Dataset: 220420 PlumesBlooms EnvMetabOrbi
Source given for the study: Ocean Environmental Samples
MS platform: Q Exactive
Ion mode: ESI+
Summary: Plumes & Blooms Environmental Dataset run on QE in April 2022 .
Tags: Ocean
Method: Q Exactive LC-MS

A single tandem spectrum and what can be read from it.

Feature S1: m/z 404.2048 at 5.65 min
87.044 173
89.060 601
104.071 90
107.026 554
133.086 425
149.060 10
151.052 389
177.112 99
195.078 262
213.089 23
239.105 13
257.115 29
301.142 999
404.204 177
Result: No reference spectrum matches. Candidate ion formulas, none certain: C17H35KNO7+ (score 0.10, explains 100%). By mass alone: 104.071 C4H10NO2+, 89.060 C4H9O2+, 87.044 C4H7O2+.
